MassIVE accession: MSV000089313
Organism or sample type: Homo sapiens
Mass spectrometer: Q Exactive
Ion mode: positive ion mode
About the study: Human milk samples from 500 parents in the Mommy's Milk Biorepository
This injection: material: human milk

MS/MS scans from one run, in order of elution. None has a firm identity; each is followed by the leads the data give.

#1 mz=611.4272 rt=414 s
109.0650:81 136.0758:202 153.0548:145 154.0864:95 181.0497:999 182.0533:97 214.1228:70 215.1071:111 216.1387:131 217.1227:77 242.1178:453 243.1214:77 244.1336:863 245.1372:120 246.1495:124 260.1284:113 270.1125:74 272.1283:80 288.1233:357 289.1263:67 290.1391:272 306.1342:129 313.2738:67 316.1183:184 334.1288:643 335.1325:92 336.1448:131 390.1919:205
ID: By mass alone: 154.0864 C8H12NO2+, 153.0548 C8H9O3+, 136.0758 C8H10NO+, 109.0650 C7H9O+. Often a marker: 136.0758 (tyrosine immonium); isomers are possible.

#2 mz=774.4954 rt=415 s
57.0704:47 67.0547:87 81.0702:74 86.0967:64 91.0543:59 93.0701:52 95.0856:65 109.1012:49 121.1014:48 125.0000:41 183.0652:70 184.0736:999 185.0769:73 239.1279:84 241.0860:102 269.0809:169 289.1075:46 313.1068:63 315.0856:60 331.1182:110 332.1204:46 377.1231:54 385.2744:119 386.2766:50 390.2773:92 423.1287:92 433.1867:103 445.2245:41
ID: By mass alone: 95.0856 C7H11+, 93.0701 C7H9+, 91.0543 C7H7+, 86.0967 C5H12N+, 81.0702 C6H9+, 67.0547 C5H7+.

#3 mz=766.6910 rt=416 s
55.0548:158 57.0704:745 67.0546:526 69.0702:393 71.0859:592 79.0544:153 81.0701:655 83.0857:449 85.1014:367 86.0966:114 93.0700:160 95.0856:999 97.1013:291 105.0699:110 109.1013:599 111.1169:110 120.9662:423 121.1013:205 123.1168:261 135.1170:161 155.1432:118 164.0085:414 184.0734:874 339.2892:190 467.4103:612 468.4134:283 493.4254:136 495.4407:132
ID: By mass alone: 155.1432 C10H19O+, 135.1170 C10H15+, 123.1168 C9H15+, 121.1013 C9H13+, 111.1169 C8H15+, 109.1013 C8H13+, 105.0699 C8H9+, 97.1013 C7H13+, 95.0856 C7H11+, 93.0700 C7H9+, 86.0966 C5H12N+, 85.1014 C6H13+, 83.0857 C6H11+, 81.0701 C6H9+, 79.0544 C6H7+, 71.0859 C5H11+, 69.0702 C5H9+, 67.0546 C5H7+, 57.0704 C4H9+, 55.0548 C4H7+.
